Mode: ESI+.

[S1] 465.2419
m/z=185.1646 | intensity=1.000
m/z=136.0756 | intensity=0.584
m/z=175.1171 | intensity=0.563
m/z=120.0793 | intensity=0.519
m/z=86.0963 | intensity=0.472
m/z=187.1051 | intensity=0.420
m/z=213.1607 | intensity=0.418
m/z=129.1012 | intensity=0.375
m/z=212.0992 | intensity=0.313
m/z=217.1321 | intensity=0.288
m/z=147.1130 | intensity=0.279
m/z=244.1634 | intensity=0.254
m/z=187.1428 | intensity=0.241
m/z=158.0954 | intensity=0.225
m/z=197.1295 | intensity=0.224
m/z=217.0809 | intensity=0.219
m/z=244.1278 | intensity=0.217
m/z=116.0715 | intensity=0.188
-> Small ions: 158.0954 C11H12N+, 136.0756 C8H10NO+, 86.0963 C5H12N+. Possible markers: 136.0756 (tyrosine immonium), 86.0963 (leucine or isoleucine immonium). Retention 201 s.

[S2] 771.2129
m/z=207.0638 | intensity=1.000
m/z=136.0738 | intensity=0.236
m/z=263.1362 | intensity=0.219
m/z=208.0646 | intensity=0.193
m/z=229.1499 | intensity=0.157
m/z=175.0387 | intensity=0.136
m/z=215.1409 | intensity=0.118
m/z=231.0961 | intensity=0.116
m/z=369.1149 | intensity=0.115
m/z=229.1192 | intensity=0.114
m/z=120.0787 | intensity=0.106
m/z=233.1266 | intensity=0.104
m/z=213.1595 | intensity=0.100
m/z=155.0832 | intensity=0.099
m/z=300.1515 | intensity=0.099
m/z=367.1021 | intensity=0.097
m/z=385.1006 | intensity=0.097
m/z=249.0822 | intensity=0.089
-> Ion formula probably C37H39O18+. A better scan would help confirm this. Retention 227 s.

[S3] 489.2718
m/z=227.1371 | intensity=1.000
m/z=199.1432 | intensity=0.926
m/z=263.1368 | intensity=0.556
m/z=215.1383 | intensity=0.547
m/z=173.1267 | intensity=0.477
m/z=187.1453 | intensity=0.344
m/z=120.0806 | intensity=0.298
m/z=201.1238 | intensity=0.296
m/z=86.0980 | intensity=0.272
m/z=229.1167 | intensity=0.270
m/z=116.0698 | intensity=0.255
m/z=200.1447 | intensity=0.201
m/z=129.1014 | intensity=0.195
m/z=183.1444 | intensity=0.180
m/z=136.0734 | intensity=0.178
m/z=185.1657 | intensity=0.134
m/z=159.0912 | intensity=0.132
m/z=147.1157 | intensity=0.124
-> Ion formula probably C25H37N4O6+. A better scan would help confirm this. (p = 0.71). Retention 214 s.
Peak formulas, by exact mass: m/z 229.1167 C10H17N2O4+; m/z 215.1383 C10H19N2O3+; m/z 201.1238 C9H17N2O3+; m/z 199.1432 C10H19N2O2+; m/z 159.0912 C10H11N2+; m/z 147.1157 C11H15+; m/z 129.1014 C6H13N2O+; m/z 116.0698 C5H10NO2+

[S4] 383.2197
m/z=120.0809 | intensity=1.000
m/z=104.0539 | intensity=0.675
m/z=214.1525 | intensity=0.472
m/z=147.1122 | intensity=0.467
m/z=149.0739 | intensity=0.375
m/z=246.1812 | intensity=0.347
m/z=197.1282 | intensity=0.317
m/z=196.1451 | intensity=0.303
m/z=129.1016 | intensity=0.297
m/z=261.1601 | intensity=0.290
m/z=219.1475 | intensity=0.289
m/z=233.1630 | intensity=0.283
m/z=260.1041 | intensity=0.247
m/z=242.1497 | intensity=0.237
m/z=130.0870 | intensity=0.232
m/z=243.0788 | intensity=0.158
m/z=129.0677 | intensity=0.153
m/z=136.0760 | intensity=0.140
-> Small ions: 147.1122 C6H15N2O2+, 136.0760 C8H10NO+. Retention 216 s.

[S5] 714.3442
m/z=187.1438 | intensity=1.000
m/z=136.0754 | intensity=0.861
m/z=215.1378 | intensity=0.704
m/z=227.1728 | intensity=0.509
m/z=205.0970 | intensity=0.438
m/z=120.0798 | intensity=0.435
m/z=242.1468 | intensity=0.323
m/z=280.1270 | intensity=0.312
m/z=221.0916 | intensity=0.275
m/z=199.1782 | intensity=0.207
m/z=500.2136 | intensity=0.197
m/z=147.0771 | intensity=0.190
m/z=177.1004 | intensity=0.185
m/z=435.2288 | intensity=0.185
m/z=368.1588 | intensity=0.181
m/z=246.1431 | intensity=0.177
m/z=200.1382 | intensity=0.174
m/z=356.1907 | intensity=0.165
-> C34H48N7O10+; most likely C34H47N7O10 as [M+H]+. No structure assigned. (p = 0.85). Retention 227 s.
Peak formulas, by exact mass: m/z 500.2136 C24H30N5O7+; m/z 368.1588 C20H22N3O4+; m/z 242.1468 C9H18N6O2+•; m/z 221.0916 C11H13N2O3+; m/z 215.1378 C10H19N2O3+; m/z 205.0970 C11H13N2O2+; m/z 200.1382 C9H18N3O2+; m/z 187.1438 C9H19N2O2+; m/z 177.1004 C8H11N5+•; m/z 136.0754 C8H10NO+

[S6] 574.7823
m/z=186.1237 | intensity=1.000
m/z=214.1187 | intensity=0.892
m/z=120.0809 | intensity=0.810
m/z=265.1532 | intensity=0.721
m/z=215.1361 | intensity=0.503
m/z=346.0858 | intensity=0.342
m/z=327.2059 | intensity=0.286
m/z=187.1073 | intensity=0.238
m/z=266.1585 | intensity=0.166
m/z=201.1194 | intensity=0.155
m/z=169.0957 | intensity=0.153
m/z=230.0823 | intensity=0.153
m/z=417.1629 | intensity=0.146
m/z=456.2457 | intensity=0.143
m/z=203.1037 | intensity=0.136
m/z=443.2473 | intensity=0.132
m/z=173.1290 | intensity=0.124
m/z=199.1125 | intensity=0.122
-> No confident match or formula. Retention 229 s.

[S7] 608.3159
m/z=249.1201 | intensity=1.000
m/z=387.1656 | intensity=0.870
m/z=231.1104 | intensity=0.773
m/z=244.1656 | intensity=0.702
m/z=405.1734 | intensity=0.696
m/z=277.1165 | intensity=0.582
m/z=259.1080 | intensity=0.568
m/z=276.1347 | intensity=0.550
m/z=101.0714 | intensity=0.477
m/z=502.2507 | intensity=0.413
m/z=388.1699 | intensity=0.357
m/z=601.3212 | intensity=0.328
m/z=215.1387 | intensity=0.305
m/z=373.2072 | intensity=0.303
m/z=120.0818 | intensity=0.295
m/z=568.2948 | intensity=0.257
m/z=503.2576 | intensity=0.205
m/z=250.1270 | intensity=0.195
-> Small ions: 101.0714 C4H9N2O+. Retention 215 s.

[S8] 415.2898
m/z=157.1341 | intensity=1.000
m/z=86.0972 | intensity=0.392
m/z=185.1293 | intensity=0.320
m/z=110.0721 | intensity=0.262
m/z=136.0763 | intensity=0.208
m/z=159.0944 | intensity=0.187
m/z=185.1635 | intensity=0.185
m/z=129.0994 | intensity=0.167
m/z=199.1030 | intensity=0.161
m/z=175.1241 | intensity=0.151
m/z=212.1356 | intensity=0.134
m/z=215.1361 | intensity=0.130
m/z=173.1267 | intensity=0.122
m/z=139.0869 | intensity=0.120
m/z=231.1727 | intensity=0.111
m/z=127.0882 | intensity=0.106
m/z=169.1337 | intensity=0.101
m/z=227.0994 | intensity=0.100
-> C20H39N4O5+; most likely C20H38N4O5 as [M+H]+. No structure assigned. Likely class: Polypeptides. A better scan would help confirm this. (p = 0.90). Retention 226 s.
Peak formulas, by exact mass: m/z 199.1030 C4H15N4O5+; m/z 185.1635 C10H21N2O+; m/z 169.1337 C9H17N2O+; m/z 157.1341 C8H17N2O+; m/z 139.0869 C7H11N2O+; m/z 136.0763 C8H10NO+; m/z 86.0972 C5H12N+

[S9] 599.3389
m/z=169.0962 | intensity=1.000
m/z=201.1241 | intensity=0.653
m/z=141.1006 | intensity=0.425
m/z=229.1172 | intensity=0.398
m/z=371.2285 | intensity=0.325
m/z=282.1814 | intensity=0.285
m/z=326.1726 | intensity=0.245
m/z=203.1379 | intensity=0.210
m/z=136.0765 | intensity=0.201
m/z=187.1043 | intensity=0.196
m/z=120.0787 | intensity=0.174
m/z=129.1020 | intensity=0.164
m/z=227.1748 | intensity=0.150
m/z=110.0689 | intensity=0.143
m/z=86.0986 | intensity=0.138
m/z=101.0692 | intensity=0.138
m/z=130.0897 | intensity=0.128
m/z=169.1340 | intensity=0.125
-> C27H47N6O9+; most likely C27H46N6O9 as [M+H]+. No structure assigned. Likely class: Polypeptides. A better scan would help confirm this. (p = 0.90). Retention 215 s.
Peak formulas, by exact mass: m/z 282.1814 C14H24N3O3+; m/z 229.1172 C10H17N2O4+; m/z 227.1748 C12H23N2O2+; m/z 203.1379 C9H19N2O3+; m/z 169.1340 C9H17N2O+; m/z 169.0962 C8H13N2O2+; m/z 129.1020 C6H13N2O+

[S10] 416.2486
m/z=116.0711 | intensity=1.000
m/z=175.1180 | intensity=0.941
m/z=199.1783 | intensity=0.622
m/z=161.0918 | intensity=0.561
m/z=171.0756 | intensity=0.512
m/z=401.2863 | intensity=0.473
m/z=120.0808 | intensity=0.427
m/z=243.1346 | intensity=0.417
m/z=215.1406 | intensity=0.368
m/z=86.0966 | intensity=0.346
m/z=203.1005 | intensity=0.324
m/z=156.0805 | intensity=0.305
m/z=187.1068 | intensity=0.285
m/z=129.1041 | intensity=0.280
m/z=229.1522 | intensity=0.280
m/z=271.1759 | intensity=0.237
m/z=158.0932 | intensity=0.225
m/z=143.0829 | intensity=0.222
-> Ion formula probably C18H34N5O6+. This spectrum alone may not be enough to confirm it. (p = 0.57). Retention 211 s.
Peak formulas, by exact mass: m/z 271.1759 C12H23N4O3+; m/z 215.1406 C13H17N3+•; m/z 187.1068 C8H15N2O3+; m/z 175.1180 C6H15N4O2+; m/z 171.0756 C7H11N2O3+; m/z 161.0918 C6H13N2O3+; m/z 156.0805 C11H10N+; m/z 116.0711 C5H10NO2+; m/z 86.0966 C5H12N+

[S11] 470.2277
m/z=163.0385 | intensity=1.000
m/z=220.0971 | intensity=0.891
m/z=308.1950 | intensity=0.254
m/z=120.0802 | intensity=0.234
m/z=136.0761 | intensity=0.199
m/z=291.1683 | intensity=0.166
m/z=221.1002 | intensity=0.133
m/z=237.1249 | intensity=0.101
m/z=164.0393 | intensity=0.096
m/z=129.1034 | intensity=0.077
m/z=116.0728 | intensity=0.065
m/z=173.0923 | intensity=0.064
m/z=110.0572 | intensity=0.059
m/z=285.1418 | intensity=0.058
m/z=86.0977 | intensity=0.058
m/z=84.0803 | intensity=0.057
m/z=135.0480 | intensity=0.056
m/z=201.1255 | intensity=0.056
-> Tentatively Di-caffeoyl-spermidine, O=C(C=Cc1ccc(O)c(O)c1)NCCCCNCCCNC(=O)C=Cc1ccc(O)c(O)c1 (C25H31N3O6, [M+H]+). (p = 0.55). Retention 204 s.
Peak formulas, by exact mass: m/z 308.1950 C16H26N3O3+; m/z 291.1683 C16H23N2O3+; m/z 237.1249 C15H15N3+•; m/z 220.0971 C12H14NO3+; m/z 173.0923 C7H13N2O3+; m/z 163.0385 C9H7O3+; m/z 136.0761 C8H10NO+; m/z 84.0803 C5H10N+
Chance of each structure for C25H31N3O6 [M+H]+: 0.55 Di-caffeoyl-spermidine, O=C(C=Cc1ccc(O)c(O)c1)NCCCCNCCCNC(=O)C=Cc1ccc(O)c(O)c1; 0.15 NCCCCN(CCCNC(=O)C=Cc1ccc(O)c(O)c1)C(=O)C=Cc1ccc(O)c(O)c1; 0.07 NCCCN(CCCCNC(=O)C=Cc1ccc(O)c(O)c1)C(=O)C=Cc1ccc(O)c(O)c1; 0.07 NCCCCNCCCN(C(=O)C=Cc1ccc(O)c(O)c1)C(=O)C=Cc1ccc(O)c(O)c1; 0.16 none of these

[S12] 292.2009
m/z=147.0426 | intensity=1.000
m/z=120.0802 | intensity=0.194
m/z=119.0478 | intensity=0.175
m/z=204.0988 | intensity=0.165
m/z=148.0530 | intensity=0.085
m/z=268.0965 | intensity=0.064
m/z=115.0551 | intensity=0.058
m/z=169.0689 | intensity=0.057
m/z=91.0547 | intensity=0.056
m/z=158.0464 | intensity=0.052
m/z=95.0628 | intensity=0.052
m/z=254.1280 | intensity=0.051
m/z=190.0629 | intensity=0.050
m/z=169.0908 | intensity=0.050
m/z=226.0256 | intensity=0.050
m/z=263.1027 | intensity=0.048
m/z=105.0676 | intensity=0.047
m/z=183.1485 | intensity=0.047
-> C16H26N3O2+; most likely C16H25N3O2 as [M+H]+. No structure assigned. (p = 0.75). Retention 224 s.
Peak formulas, by exact mass: m/z 183.1485 C10H19N2O+; m/z 147.0426 C7H5N3O+•; m/z 119.0478 C6H5N3+•; m/z 91.0547 C7H7+
Chance of each structure for C16H25N3O2 [M+H]+: 0.22 p-Coumaroyl spermidine, NCCCNCCCCNC(=O)C=Cc1ccc(O)cc1; 0.09 NCCCCNCCCNC(=O)C=Cc1ccc(O)cc1 (in silico); 0.03 NCCCCNCCCNC(=O)C=Cc1cccc(O)c1 (in silico); 0.66 none of these

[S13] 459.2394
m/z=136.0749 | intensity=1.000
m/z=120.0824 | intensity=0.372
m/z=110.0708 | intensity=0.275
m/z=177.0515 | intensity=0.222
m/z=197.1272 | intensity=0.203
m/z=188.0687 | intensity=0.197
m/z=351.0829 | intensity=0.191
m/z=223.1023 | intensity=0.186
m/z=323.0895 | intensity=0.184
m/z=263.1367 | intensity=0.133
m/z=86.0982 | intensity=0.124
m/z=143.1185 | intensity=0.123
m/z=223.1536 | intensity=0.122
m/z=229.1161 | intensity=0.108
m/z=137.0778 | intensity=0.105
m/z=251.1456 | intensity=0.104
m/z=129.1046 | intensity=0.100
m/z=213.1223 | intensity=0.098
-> Small ions: 110.0708 C5H8N3+. Possible markers: 110.0708 (histidine immonium). Retention 228 s.

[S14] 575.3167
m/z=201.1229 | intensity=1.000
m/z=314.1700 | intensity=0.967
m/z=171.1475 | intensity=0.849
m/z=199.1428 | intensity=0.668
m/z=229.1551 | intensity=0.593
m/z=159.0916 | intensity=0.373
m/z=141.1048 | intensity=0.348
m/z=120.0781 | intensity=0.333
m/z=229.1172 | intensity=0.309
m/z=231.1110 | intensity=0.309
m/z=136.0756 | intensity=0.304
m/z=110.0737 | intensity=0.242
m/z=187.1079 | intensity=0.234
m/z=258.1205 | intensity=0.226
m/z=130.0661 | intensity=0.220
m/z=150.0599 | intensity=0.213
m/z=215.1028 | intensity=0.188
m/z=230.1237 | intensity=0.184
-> Small ions: 159.0916 C10H11N2+, 136.0756 C8H10NO+. Possible markers: 159.0916 (tryptophan immonium), 136.0756 (tyrosine immonium). Retention 222 s.

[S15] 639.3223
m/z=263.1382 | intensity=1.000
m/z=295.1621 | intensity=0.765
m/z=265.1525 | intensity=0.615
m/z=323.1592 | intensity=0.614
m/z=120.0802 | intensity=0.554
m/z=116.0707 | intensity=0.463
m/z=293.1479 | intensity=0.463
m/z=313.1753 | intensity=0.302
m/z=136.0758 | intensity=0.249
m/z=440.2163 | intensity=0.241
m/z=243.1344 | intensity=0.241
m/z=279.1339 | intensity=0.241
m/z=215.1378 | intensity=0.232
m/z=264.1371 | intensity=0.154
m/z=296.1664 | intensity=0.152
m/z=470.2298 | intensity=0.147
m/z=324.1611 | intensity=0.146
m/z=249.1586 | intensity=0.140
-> Ion formula probably C30H47N4O11+. A better scan would help confirm this. (p = 0.69). Retention 210 s.
Peak formulas, by exact mass: m/z 470.2298 C27H34O7+•; m/z 323.1592 C16H23N2O5+; m/z 313.1753 C15H25N2O5+; m/z 293.1479 C15H21N2O4+; m/z 279.1339 C14H19N2O4+; m/z 264.1371 C18H18NO+; m/z 263.1382 C14H19N2O3+; m/z 249.1586 C14H21N2O2+; m/z 243.1344 C11H19N2O4+; m/z 215.1378 C10H19N2O3+; m/z 136.0758 C8H10NO+; m/z 116.0707 C5H10NO2+
Chance of each structure for C30H46N4O11 [M+H]+: 0.07 CC(C)CC(NC(=O)C(NCC(=O)C(O)C(O)C(O)CO)C(C)O)C(=O)NC(Cc1ccccc1)C(=O)N1CCCC1C(=O)O (in silico); 0.04 CCC(C)C(NC(=O)C(NCC(=O)C(O)C(O)C(O)CO)C(C)O)C(=O)NC(Cc1ccccc1)C(=O)N1CCCC1C(=O)O (in silico); 0.89 none of these

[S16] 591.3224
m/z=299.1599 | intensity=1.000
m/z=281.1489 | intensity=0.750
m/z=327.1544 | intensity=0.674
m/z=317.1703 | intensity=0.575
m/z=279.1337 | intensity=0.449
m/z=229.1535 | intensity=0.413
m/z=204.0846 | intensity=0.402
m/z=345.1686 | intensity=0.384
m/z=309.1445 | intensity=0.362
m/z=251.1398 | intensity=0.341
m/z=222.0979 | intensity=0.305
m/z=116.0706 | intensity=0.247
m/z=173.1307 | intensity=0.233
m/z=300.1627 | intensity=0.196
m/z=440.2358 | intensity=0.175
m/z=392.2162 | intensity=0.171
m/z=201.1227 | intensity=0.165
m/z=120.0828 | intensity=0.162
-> C26H47N4O11+; most likely C26H46N4O11 as [M+H]+. No structure assigned. (p = 0.73). Retention 212 s.
Peak formulas, by exact mass: m/z 327.1544 C15H23N2O6+; m/z 317.1703 C14H25N2O6+; m/z 309.1445 C15H21N2O5+; m/z 299.1599 C14H23N2O5+; m/z 281.1489 C14H21N2O4+; m/z 279.1337 C14H19N2O4+; m/z 229.1535 C11H21N2O3+; m/z 201.1227 C9H17N2O3+; m/z 116.0706 C5H10NO2+

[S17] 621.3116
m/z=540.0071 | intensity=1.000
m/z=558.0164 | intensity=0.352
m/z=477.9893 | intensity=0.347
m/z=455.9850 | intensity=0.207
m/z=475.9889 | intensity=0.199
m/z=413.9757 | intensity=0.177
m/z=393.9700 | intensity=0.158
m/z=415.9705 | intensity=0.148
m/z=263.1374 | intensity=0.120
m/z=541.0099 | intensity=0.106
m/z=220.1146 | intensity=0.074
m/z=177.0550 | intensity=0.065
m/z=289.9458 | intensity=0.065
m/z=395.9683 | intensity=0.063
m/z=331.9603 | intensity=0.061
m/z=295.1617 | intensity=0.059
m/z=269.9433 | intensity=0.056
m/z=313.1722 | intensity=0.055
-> Ion formula probably C30H45N4O10+. This ion alone may not settle the call. Some main peaks are unassigned, so the spectrum may be mixed. Retention 218 s.

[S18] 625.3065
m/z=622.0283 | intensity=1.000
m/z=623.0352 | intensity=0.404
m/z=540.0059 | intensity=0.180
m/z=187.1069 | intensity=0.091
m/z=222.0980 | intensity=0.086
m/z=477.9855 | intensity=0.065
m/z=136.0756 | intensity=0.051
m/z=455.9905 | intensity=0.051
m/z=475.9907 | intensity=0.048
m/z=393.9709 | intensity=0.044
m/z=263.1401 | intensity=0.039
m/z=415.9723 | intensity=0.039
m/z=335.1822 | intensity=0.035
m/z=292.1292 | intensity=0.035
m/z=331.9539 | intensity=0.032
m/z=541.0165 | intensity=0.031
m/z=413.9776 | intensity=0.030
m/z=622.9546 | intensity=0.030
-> C29H45N4O11+; most likely C29H44N4O11 as [M+H]+. No structure assigned. Some main peaks are unassigned, so the spectrum may be mixed. Retention 222 s.

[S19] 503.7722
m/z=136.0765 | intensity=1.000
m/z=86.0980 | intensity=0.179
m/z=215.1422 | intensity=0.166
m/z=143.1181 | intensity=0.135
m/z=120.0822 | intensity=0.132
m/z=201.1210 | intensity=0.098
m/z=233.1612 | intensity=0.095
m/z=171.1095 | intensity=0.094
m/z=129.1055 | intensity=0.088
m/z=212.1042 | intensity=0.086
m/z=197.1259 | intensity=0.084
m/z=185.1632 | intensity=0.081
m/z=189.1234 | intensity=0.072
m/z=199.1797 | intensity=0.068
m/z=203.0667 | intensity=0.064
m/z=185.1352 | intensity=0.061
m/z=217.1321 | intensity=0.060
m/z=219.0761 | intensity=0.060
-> Small ions: 143.1181 C7H15N2O+. Retention 213 s.

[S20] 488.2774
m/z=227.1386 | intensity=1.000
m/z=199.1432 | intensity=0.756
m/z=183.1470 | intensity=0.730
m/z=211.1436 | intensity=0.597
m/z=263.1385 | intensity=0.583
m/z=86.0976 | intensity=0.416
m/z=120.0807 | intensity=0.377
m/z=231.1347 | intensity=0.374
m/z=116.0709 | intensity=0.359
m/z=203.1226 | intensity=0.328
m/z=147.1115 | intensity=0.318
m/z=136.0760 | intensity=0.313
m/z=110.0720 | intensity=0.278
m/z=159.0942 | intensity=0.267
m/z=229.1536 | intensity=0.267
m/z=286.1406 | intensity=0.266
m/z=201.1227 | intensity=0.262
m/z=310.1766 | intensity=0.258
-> Small ions: 136.0760 C8H10NO+, 116.0709 C5H10NO2+. Possible markers: 136.0760 (tyrosine immonium). Retention 216 s.

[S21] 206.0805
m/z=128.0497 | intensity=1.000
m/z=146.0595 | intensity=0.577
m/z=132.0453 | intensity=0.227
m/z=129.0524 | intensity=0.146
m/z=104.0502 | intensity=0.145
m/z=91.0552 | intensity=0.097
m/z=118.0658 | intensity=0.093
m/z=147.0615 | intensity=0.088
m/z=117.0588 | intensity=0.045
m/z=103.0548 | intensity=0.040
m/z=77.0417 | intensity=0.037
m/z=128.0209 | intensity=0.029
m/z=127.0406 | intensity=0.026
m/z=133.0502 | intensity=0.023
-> Ion formula probably C11H12NO3+. This spectrum alone may not be enough to confirm it. (p = 0.81). Retention 231 s.
Peak formulas, by exact mass: m/z 146.0595 C9H8NO+; m/z 128.0497 C9H6N+; m/z 118.0658 C8H8N+; m/z 104.0502 C7H6N+
Chance of each structure for C11H11NO3 [M+H]+: 0.48 Methyl oxindole-3-acetate, COC(=O)CC1C(=O)Nc2ccccc21; 0.03 2-(4-oxo-2,3-dihydro-1H-quinolin-2-yl)acetic acid, O=C(O)CC1CC(=O)c2ccccc2N1; 0.49 none of these

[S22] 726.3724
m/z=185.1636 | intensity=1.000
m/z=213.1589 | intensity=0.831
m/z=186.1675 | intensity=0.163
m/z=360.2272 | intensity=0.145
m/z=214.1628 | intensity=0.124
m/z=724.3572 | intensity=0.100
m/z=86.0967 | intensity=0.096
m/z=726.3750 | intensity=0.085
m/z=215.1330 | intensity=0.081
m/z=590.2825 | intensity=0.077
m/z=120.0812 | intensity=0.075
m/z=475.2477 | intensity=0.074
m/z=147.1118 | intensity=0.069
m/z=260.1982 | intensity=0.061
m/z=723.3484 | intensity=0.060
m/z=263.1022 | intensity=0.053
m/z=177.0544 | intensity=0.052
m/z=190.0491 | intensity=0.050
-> Small ions: 147.1118 C6H15N2O2+, 86.0967 C5H12N+. Retention 219 s.

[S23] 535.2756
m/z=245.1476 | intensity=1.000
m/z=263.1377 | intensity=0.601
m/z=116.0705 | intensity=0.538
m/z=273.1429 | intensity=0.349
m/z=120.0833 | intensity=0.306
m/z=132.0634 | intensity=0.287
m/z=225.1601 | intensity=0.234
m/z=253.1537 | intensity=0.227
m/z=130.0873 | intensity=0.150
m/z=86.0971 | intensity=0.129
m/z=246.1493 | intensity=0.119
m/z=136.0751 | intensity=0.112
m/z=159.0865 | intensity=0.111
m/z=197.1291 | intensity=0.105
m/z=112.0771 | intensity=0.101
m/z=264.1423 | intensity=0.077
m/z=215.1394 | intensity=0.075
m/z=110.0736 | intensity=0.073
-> C26H39N4O8+; most likely C26H38N4O8 as [M+H]+. No structure assigned. Likely class: Polypeptides. (p = 0.89). Retention 223 s.
Peak formulas, by exact mass: m/z 273.1429 C12H21N2O5+; m/z 263.1377 C14H19N2O3+; m/z 253.1537 C13H21N2O3+; m/z 225.1601 C12H21N2O2+; m/z 215.1394 C10H19N2O3+; m/z 159.0865 C5H11N4O2+; m/z 136.0751 C8H10NO+; m/z 116.0705 C5H10NO2+; m/z 86.0971 C5H12N+

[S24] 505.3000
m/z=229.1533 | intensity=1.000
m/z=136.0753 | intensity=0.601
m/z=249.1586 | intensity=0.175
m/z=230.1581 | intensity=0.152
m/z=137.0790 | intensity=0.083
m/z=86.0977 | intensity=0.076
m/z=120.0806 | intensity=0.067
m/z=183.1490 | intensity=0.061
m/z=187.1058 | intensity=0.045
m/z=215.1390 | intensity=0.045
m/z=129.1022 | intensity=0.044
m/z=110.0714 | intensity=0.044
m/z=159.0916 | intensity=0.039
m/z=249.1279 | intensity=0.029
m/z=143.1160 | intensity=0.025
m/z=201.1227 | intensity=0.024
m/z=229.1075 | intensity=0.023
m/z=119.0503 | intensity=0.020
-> [M+H]+ of C26H40N4O6; a weak lead is CCC(C)C(NC(=O)C1CCCN1C(=O)C(NC(=O)C(N)Cc1ccc(O)cc1)C(C)CC)C(=O)O or something close to it. (p = 0.52). Retention 226 s.
Peak formulas, by exact mass: m/z 249.1586 C14H21N2O2+; m/z 229.1533 C11H21N2O3+; m/z 215.1390 C10H19N2O3+; m/z 183.1490 C10H19N2O+; m/z 136.0753 C8H10NO+; m/z 129.1022 C6H13N2O+; m/z 110.0714 C5H8N3+
Chance of each structure for C26H40N4O6 [M+H]+: 0.38 CCC(C)C(NC(=O)C1CCCN1C(=O)C(NC(=O)C(N)Cc1ccc(O)cc1)C(C)CC)C(=O)O; 0.03 CCC(C)C(NC(=O)C1CCCN1C(=O)C(CC(C)C)NC(=O)C(N)Cc1ccc(O)cc1)C(=O)O (in silico); 0.03 CCC(C)C(NC(=O)C(N)Cc1ccc(O)cc1)C(=O)N1CCCC1C(=O)NC(CC(C)C)C(=O)O (in silico); 0.56 none of these

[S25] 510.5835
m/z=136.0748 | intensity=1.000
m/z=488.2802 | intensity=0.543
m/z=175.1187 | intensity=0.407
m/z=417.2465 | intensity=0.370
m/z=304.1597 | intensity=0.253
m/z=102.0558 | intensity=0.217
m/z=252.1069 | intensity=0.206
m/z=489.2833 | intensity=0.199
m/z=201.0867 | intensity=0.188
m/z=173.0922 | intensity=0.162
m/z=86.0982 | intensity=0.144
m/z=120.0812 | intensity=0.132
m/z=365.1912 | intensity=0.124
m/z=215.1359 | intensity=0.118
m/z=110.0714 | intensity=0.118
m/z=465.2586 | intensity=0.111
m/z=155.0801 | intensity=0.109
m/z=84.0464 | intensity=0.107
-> Unknown. Retention 208 s.

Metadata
Source: Mus musculus
Mass spectrometer: maXis
Run details: method: C18 reverse phase, ESI positive, maXis Impact HD; health: healthy; extract: methanol-water (7:3); treatment: gavage of phenylalanocholic, leucocholic and tyrosocholic acid mix; material: caecum; background: antibiotic treated (ampicillin, vancomycin, neomycin, metronidazole)
Dataset: Antibiotic Mice All Tissue
Tags: Antibiotics, Bile Acids, Mice tissue
MassIVE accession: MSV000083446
